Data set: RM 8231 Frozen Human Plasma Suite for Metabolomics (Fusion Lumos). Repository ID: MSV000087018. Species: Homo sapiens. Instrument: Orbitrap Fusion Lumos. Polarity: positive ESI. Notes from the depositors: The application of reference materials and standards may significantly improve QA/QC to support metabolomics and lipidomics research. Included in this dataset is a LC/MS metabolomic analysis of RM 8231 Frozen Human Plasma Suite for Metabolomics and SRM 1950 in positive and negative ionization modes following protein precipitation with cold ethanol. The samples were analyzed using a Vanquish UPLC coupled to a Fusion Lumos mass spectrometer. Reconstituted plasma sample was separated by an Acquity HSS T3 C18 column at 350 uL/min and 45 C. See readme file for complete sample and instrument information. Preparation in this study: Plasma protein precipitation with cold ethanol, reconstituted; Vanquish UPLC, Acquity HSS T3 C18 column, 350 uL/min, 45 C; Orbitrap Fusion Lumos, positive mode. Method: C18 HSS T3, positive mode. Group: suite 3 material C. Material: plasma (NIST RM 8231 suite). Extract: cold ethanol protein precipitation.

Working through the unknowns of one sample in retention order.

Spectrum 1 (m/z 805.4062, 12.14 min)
BIG PEAKS [> 25 %]: 159.0908 [C10H11N2+] 86.0957 [C5H12N+] 130.0643 [C9H8N+] 216.1011 [C13H14NO2+] 316.1281 [C17H14N7+]. MID-SIZE PEAKS [5–25 %]: 170.0592 [C11H8NO+] 228.0969 173.1277 [C8H17N2O2+] 159.0758 [C6H11N2O3+] 299.1018 [C17H11N6+].
Annotation: Tentatively CC(C)CC(NC(=O)C(C)NC(=O)C(CO)NC(=O)C(CC(C)C)NC(=O)C(Cc1c[nH]c2ccccc12)NC(=O)C(CCC(=O)O)NC(=O)C(N)CO)C(=O)O or a related isomer (C37H56N8O12, [M+H]+).

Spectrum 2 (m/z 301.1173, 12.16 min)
BIG PEAKS [> 25 %]: 85.0278 [C4H5O2+] 255.1120 [C15H15N2O2+ (loss of CH2O2)] 86.0311. MID-SIZE PEAKS [5–25 %]: 69.0694 [C5H9+] 241.0962 [C14H13N2O2+ (loss of C2H4O2)] 227.1167 [C14H15N2O+ (loss of C2H2O3)] 60.0803 [C3H10N+] 140.1144 139.1109 242.1454.
Annotation: Likely formula C16H16N2O4 ([M+H]+, ion C16H17N2O4+).

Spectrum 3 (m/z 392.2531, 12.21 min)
BIG PEAKS [> 25 %]: 86.0957 [C5H12N+] 199.1795 [C11H23N2O+]. MID-SIZE PEAKS [5–25 %]: 149.0224 [C8H5O3+] 150.0260 120.0798 [C8H10N+] 227.1744 [C12H23N2O2+] 166.0855 [C9H12NO2+]. SMALL PEAKS [≤ 5 %]: 57.0694 [C4H9+] 71.0850 279.1689.
Annotation: Tentatively Leu-Leu-Phe, CC(C)CC(N)C(=O)NC(CC(C)C)C(=O)NC(Cc1ccccc1)C(=O)O or a related isomer (C21H33N3O4, [M+H]+).
Possible structures for C21H33N3O4 [M+H]+ (probability): Leu-Leu-Phe, CC(C)CC(N)C(=O)NC(CC(C)C)C(=O)NC(Cc1ccccc1)C(=O)O, p=0.23 | Leu-Ile-Phe, CCC(C)C(NC(=O)C(N)CC(C)C)C(=O)NC(Cc1ccccc1)C(=O)O, p=0.10 | Ile-Leu-Phe, CCC(C)C(N)C(=O)NC(CC(C)C)C(=O)NC(Cc1ccccc1)C(=O)O, p=0.06 | Ile-Ile-Phe, CCC(C)C(N)C(=O)NC(C(=O)NC(Cc1ccccc1)C(=O)O)C(C)CC, p=0.06 | none of these, p=0.55

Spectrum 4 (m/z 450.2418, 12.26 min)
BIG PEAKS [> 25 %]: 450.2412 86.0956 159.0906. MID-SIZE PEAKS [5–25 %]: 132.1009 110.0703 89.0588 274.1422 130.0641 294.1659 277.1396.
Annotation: Low-mass fragments fit 159.0906 C10H11N2+, 132.1009 C6H14NO2+, 130.0641 C9H8N+, 110.0703 C5H8N3+, 89.0588 C4H9O2+, 86.0956 C5H12N+. Possible markers: 159.0906 (tryptophan immonium), 110.0703 (histidine immonium). Formula: undetermined. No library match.

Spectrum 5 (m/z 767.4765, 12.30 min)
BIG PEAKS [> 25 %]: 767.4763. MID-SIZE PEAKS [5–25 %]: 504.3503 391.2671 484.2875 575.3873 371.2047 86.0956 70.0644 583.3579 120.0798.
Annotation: Low-mass fragments fit 120.0798 C8H10N+, 86.0956 C5H12N+, 70.0644 C4H8N+. Possible markers: 120.0798 (phenylalanine immonium), 70.0644 (proline immonium). Formula: undetermined. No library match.

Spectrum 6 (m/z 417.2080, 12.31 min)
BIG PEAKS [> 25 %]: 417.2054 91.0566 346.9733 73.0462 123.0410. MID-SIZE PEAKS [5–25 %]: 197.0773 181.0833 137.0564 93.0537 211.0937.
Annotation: Low-mass fragments fit 93.0537 C3H9O3+. Formula: undetermined. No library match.

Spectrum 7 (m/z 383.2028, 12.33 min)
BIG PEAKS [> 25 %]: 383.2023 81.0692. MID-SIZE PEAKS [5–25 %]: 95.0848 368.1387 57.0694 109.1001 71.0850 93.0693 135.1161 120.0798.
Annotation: Low-mass fragments fit 135.1161 C10H15+, 120.0798 C8H10N+, 109.1001 C8H13+, 95.0848 C7H11+, 93.0693 C7H9+, 81.0692 C6H9+, 71.0850 C5H11+, 57.0694 C4H9+. Possible markers: 120.0798 (phenylalanine immonium). Formula: undetermined. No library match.

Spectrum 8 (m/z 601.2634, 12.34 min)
BIG PEAKS [> 25 %]: 86.0958 [C5H12N+] 95.0848 [C7H11+] 81.0693 [C6H9+] 301.1539 67.0537 [C5H7+] 301.1165 [C16H17N2O4+] 255.1122 299.1373 [C17H19N2O3+] 297.1224 69.0694 [C5H9+].
Annotation: Tentative composition C33H37N4O7+.

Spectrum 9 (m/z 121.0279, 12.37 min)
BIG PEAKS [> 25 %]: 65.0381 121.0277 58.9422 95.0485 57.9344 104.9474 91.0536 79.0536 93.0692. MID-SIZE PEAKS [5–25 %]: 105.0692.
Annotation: Tentatively Salicylic acid, O=C(O)c1ccccc1O (C7H6O3, [M+H-H2O]+). Some main peaks are unassigned, so the spectrum may be mixed.

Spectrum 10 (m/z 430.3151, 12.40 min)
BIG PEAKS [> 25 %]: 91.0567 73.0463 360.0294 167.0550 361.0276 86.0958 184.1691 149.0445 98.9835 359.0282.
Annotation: Low-mass fragments fit 167.0550 C6H7N4O2+, 149.0445 C6H5N4O+, 86.0958 C5H12N+. Possible markers: 86.0958 (leucine or isoleucine immonium). Formula: undetermined. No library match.

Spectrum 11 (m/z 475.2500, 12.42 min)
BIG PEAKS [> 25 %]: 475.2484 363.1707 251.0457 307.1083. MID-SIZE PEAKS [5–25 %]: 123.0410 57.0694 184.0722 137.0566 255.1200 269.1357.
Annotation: Low-mass fragments fit 57.0694 C4H9+. Formula: undetermined. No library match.

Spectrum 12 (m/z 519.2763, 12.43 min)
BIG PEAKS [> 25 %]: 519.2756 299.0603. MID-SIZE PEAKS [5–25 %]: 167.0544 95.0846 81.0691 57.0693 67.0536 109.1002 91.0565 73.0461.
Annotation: Low-mass fragments fit 109.1002 C8H13+, 95.0846 C7H11+, 81.0691 C6H9+, 67.0536 C5H7+, 57.0693 C4H9+. Formula: undetermined. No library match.

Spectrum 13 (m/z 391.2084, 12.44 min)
BIG PEAKS [> 25 %]: 391.2091 [precursor] 99.0436 [C5H7O2+]. MID-SIZE PEAKS [5–25 %]: 149.0228 [C8H5O3+] 67.0539 [C5H7+] 91.0538 [C7H7+] 79.0538 [C6H7+] 81.0695 [C6H9+] 119.0850 [C9H11+] 169.0465 93.0694 [C7H9+].
Annotation: Tentative composition C22H31O6+.

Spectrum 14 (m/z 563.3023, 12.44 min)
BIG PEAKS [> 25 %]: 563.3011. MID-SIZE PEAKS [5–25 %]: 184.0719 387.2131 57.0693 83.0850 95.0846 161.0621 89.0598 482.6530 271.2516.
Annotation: Low-mass fragments fit 95.0846 C7H11+, 83.0850 C6H11+, 57.0693 C4H9+. Formula candidates: C31H47O7S+, score 0.31. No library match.

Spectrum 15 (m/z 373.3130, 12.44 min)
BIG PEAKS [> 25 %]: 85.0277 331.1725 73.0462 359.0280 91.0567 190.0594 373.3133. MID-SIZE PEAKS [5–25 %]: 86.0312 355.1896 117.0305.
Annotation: Tentative composition C21H42NO4+. The selected precursor is its M+1 isotope peak.

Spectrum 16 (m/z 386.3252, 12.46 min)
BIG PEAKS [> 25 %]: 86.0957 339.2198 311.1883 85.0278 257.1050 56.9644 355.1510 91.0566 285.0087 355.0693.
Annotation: Composition C22H44NO4+; not identified further. Some main peaks are unassigned, so the spectrum may be mixed.

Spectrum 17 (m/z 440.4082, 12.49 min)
BIG PEAKS [> 25 %]: 85.0276 [C4H5O2+]. MID-SIZE PEAKS [5–25 %]: 340.3189 [C21H42NO2+] 283.2620 [C18H35O2+] 60.0802 [C3H10N+] 57.0693 [C4H9+] 123.0408 184.0718 81.0692 [C6H9+] 315.1541 229.1427.
Annotation: Tentative composition C27H54NO3+.

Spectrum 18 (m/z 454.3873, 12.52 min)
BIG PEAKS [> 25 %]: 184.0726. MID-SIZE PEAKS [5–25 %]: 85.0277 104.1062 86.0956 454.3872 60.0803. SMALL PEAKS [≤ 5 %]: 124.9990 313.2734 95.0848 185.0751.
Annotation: Low-mass fragments fit 104.1062 C5H14NO+, 86.0956 C5H12N+, 85.0277 C4H5O2+, 60.0803 C3H10N+. Possible markers: 104.1062 (choline), 85.0277 (the acylcarnitine marker). Formula: undetermined. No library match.

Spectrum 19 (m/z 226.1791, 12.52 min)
BIG PEAKS [> 25 %]: 134.0955 211.0849 69.0693 [C5H9+] 57.0695 [C4H9+] 55.0539 [C4H7+] 95.0850 [C7H11+] 67.0537 [C5H7+] 166.1224 [C10H16NO+ (loss of C3H8O)] 198.0911 83.0849 [C6H11+].
Annotation: Composition C13H24NO2+; not identified further. A better scan would help confirm this.

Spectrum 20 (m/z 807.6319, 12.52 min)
BIG PEAKS [> 25 %]: 184.0726 86.0959 [C5H12N+] 624.5665. MID-SIZE PEAKS [5–25 %]: 146.9810 [C2H5NaO4P+] 185.0758 748.5578 [C42H80NNaO6P+ (loss of C3H9N)] 124.9991. SMALL PEAKS [≤ 5 %]: 71.0725 60.0804 87.0992.
Annotation: Tentative composition C45H89N2NaO6P+.

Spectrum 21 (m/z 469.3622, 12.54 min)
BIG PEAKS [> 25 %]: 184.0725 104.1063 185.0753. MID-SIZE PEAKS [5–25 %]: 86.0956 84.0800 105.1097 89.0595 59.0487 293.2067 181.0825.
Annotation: Low-mass fragments fit 104.1063 C5H14NO+, 89.0595 C4H9O2+, 86.0956 C5H12N+, 84.0800 C5H10N+, 59.0487 C3H7O+. Possible markers: 104.1063 (choline), 84.0800 (lysine or pipecolate immonium). Formula: undetermined. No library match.

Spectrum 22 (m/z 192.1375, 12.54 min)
BIG PEAKS [> 25 %]: 119.0484 [C8H7O+ (loss of C4H11N)] 192.1383 [precursor]. MID-SIZE PEAKS [5–25 %]: 91.0535 [C7H7+] 146.0954 [C10H12N+ (loss of C2H6O)] 72.0437 [C3H6NO+] 109.0642 [C7H9O+ (loss of C5H9N)] 79.0536 [C6H7+] 51.9396 103.0534 [C8H7+ (loss of C4H11NO)] 107.0482 [C7H7O+ (loss of C5H11N)].
Annotation: Tentatively DEET, CCN(CC)C(=O)c1cccc(C)c1 (C12H17NO, [M+H]+).
Possible structures for C12H17NO [M+H]+ (probability): DEET, CCN(CC)C(=O)c1cccc(C)c1, p=0.66 | N,N-diethyl-4-methylbenzamide, CCN(CC)C(=O)c1ccc(C)cc1, p=0.03 | none of these, p=0.31

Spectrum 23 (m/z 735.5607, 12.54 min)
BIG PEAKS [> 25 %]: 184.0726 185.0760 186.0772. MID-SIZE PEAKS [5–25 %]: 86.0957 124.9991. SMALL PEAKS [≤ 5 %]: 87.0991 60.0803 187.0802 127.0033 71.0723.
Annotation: Low-mass fragments fit 86.0957 C5H12N+. Formula candidates: C39H80N2O8P+, score 0.11. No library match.

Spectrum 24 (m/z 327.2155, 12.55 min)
BIG PEAKS [> 25 %]: 98.9835 81.0692 [C6H9+] 95.0848 [C7H11+] 313.2027 123.0797 [C8H11O+] 291.1943 [C18H27O3+ (loss of 2 H2O)]. MID-SIZE PEAKS [5–25 %]: 109.0640 [C7H9O+] 57.0331 [C3H5O+] 67.0537 [C5H7+] 69.0693 [C5H9+].
Annotation: Likely formula C18H30O5 ([M+H]+, ion C18H31O5+).

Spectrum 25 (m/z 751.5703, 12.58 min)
BIG PEAKS [> 25 %]: 86.0956 [C5H12N+] 568.5043. MID-SIZE PEAKS [5–25 %]: 146.9807 [C2H5NaO4P+] 476.3118 [C24H47NO6P+] 163.0144 376.2585 478.3272 [C24H49NO6P+] 124.9988 184.0722 71.0722.
Annotation: Likely formula C41H81N2O6P ([M+Na]+, ion C41H81N2NaO6P+).

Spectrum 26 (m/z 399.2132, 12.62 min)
BIG PEAKS [> 25 %]: 399.2139 [precursor] 381.3138. MID-SIZE PEAKS [5–25 %]: 109.1004 [C8H13+] 145.1004 [C11H13+] 95.0848 [C7H11+] 81.0691 [C6H9+] 159.1159 [C12H15+] 221.0778 [C10H14NaO4+] 93.0690 [C7H9+] 107.0848 [C8H11+].
Annotation: Tentative composition C22H32NaO5+.

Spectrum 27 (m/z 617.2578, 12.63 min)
BIG PEAKS [> 25 %]: 297.1223 [C17H17N2O3+] 313.1171 [C17H17N2O4+] 599.2476 [C33H35N4O7+ (loss of H2O)] 581.2382 299.1381. MID-SIZE PEAKS [5–25 %]: 285.1218 [C16H17N2O3+] 617.2561 [precursor] 544.2269 [C30H32N4O6+•] 526.2136 [C27H32N3O8+ (loss of C6H5N)] 300.1434.
Annotation: Tentative composition C33H37N4O8+. Another ion of the same compound would help confirm this.

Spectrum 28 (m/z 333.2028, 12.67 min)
BIG PEAKS [> 25 %]: 333.2033 [precursor]. MID-SIZE PEAKS [5–25 %]: 93.0691 [C7H9+] 81.0692 [C6H9+] 315.1940 55.0538 [C4H7+] 107.0849 [C8H11+] 109.0641 [C7H9O+] 67.0537 [C5H7+] 145.1005 [C11H13+] 105.0694 [C8H9+].
Annotation: Tentative composition C18H30NaO4+. The call may need more than this one scan.

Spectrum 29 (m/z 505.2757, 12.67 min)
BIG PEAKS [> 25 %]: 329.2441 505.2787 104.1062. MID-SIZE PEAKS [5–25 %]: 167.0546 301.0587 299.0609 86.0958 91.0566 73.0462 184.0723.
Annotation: Mass differences fit C6H8O6 to 329.2441. Low-mass fragments fit 104.1062 C5H14NO+, 86.0958 C5H12N+. Possible markers: 104.1062 (choline). Formula: undetermined. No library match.

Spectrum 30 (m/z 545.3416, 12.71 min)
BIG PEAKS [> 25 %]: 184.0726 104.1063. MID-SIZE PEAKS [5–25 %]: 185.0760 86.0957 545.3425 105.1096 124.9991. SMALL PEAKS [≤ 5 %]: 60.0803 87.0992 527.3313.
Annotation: Low-mass fragments fit 104.1063 C5H14NO+, 86.0957 C5H12N+. Possible markers: 104.1063 (choline). Formula: undetermined. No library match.
